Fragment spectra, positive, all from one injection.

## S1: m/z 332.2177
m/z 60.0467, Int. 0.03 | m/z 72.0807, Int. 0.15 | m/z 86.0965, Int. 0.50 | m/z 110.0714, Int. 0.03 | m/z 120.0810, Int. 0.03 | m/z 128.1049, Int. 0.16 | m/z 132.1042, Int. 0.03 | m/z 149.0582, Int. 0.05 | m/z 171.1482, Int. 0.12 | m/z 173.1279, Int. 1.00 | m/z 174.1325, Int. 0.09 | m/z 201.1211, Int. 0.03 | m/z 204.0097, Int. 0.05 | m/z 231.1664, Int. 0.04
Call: [M+H]+ of C15H29N3O5; a weak lead is Ser-Ile-Leu, CCC(C)C(NC(=O)C(N)CO)C(=O)NC(CC(C)C)C(=O)O or something close to it. Retention 3.4 min.
Candidates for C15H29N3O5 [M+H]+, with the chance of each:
- 16% Ser-Ile-Ile, CCC(C)C(NC(=O)C(NC(=O)C(N)CO)C(C)CC)C(=O)O
- 10% Ser-Ile-Leu, CCC(C)C(NC(=O)C(N)CO)C(=O)NC(CC(C)C)C(=O)O
- 4% Ser-Leu-Leu, CC(C)CC(NC(=O)C(CC(C)C)NC(=O)C(N)CO)C(=O)O
- 4% Ser-Leu-Ile, CCC(C)C(NC(=O)C(CC(C)C)NC(=O)C(N)CO)C(=O)O
- 66% none of these

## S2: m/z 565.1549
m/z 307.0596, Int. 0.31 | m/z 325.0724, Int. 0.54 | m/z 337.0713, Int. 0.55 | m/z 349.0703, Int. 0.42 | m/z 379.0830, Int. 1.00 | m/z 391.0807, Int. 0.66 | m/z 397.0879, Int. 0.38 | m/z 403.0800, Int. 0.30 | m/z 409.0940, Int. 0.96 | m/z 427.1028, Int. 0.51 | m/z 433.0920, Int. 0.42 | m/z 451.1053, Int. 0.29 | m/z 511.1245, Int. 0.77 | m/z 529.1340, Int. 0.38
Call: The ion is C26H29O14+. Retention 3.5 min.

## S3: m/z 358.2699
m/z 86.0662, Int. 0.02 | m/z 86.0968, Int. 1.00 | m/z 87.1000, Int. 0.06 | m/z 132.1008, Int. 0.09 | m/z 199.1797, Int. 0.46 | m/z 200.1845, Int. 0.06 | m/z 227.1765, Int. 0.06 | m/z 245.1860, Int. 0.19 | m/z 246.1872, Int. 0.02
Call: Ion C18H36N3O4+, likely [M+H]+ of C18H35N3O4; structure open. Retention 4.0 min.
Candidates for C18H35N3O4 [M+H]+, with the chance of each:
- 15% Leu-leu-leu, CC(C)CC(N)C(=O)NC(CC(C)C)C(=O)NC(CC(C)C)C(=O)O
- 4% Ile-Ile-Ile, CCC(C)C(N)C(=O)NC(C(=O)NC(C(=O)O)C(C)CC)C(C)CC
- 81% none of these

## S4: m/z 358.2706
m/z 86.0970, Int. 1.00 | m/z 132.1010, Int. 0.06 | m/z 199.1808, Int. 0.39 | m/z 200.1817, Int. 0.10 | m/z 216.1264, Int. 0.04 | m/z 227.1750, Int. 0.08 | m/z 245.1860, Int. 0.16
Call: Ion C18H36N3O4+, likely [M+H]+ of C18H35N3O4; structure open. Retention 4.0 min.
Candidates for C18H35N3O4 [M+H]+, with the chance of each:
- 15% Leu-leu-leu, CC(C)CC(N)C(=O)NC(CC(C)C)C(=O)NC(CC(C)C)C(=O)O
- 4% Ile-Ile-Ile, CCC(C)C(N)C(=O)NC(C(=O)NC(C(=O)O)C(C)CC)C(C)CC
- 81% none of these

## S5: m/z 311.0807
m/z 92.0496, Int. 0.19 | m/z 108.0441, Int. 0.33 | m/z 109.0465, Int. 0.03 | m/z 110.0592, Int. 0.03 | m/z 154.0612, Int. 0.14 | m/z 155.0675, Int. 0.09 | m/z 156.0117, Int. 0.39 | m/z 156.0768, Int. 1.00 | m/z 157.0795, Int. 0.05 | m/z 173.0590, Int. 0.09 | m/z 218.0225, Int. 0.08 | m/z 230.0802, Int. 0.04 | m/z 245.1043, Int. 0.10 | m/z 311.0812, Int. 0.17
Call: Likely Sulfadimethoxine, COc1cc(NS(=O)(=O)c2ccc(N)cc2)nc(OC)n1 (C12H14N4O4S, [M+H]+). Likely class: Benzene and substituted derivatives. Retention 4.4 min.
Candidates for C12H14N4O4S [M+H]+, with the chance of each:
- 79% Sulfadimethoxine, COc1cc(NS(=O)(=O)c2ccc(N)cc2)nc(OC)n1
- 9% sulphamoprine, COc1cc(OC)nc(NS(=O)(=O)c2ccc(N)cc2)n1
- 5% Sulfadoxine, COc1ncnc(NS(=O)(=O)c2ccc(N)cc2)c1OC
- 7% none of these

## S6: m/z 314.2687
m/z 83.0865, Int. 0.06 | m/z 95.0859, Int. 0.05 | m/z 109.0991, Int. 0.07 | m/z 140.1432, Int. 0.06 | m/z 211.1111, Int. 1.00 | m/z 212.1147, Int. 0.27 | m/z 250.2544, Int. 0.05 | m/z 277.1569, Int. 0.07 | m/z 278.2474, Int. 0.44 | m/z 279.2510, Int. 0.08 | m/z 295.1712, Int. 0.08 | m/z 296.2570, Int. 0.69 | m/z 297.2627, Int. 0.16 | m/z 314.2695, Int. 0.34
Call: Ion C18H36NO3+, likely [M+H]+ of C18H35NO3; structure open. Retention 5.3 min.

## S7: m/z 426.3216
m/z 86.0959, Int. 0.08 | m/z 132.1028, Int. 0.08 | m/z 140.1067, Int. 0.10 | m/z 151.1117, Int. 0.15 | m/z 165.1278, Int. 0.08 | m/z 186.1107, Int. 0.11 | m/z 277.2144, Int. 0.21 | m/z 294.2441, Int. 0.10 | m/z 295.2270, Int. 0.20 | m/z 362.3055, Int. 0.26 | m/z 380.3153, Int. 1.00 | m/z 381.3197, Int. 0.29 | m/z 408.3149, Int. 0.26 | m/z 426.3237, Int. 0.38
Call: Ion C24H44NO5+, likely [M+H]+ of C24H43NO5; structure open. Likely class: Carboxylic acids and derivatives. Retention 5.9 min.

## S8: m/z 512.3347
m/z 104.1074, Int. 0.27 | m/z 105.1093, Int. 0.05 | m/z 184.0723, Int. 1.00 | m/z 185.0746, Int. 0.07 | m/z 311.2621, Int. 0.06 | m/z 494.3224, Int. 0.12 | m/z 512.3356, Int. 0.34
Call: A weak lead: LPC 16:0;O, C24H50NO8P, [M+H]+. Retention 5.9 min.

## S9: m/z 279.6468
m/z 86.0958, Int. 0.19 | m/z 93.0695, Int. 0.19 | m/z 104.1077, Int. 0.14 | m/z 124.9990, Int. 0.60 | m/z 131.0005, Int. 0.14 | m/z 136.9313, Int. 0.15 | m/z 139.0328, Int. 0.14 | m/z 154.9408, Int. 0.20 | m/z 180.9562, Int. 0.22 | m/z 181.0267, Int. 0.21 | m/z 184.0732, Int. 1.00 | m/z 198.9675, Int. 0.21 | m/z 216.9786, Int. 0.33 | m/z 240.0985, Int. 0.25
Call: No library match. Formula: undetermined. Retention 6.7 min.

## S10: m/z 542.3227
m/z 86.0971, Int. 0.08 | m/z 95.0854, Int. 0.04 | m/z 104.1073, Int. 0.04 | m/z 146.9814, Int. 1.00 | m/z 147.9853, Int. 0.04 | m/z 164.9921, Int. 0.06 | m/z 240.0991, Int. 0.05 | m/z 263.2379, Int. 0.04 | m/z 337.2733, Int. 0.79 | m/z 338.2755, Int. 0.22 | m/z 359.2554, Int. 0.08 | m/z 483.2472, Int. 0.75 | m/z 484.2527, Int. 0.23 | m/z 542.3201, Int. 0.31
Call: Ion C26H50NNaO7P+, likely [M+Na]+ of C26H50NO7P; structure open. Retention 6.7 min.

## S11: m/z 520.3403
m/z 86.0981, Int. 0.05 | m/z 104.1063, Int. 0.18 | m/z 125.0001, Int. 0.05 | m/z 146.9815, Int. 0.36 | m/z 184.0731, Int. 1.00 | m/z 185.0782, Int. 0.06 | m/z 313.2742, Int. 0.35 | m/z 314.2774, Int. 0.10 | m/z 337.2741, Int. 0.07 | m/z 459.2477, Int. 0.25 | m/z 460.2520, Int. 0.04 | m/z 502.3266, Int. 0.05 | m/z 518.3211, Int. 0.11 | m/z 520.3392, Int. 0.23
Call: A weak lead: LPC 18:2, C26H50NO7P, [M+H]+. Retention 6.9 min.

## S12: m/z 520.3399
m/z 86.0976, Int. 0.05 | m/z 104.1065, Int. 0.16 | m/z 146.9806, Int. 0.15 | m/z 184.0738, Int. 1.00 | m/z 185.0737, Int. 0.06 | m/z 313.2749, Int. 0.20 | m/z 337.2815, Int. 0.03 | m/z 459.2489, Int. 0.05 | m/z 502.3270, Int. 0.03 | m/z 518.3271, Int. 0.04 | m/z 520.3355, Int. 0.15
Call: A weak lead: LPC 18:2, C26H50NO7P, [M+H]+. Retention 6.9 min.

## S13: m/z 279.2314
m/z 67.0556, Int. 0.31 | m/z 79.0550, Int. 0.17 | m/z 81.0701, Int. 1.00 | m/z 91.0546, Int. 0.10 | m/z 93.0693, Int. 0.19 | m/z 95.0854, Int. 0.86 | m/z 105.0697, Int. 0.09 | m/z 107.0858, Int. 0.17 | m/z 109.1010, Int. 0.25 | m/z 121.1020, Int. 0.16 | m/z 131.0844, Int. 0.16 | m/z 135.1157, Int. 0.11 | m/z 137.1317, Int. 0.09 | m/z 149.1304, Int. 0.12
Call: Likely the lipid FA 18:3 (C18H30O2, [M+H]+). Retention 7.1 min.

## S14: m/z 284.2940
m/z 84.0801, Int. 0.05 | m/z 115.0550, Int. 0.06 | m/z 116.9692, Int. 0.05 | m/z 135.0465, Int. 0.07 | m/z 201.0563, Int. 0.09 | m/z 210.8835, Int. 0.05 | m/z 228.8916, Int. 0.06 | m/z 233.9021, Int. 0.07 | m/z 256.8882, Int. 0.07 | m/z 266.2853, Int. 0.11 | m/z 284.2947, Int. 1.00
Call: Best ion formula, uncertain: C18H38NO+. Retention 9.8 min.

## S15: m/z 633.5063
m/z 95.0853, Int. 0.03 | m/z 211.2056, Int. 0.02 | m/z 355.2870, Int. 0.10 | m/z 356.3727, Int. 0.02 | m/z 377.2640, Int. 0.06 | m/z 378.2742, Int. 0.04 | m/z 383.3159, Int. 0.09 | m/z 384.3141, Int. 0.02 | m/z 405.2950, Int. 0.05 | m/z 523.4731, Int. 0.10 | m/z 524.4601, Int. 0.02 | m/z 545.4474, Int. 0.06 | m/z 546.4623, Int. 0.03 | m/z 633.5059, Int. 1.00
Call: The ion is C37H70NaO6+. Retention 10.7 min.

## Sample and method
Source given for the study: food fermentation metagenome
Acquired on: maXis
Preparation in this study: Standard ethanol extraction; C18 reversed-phase UHPLC, Bruker maXis Impact, positive polarity data-dependent LC-MS/MS.
Food description: bread
Material: Bread_whole_wheat_NS_as_to_100
Extract: ethanol
Method: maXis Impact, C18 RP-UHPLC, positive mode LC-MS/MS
Project: GFOP - Food - Plate4 fermented
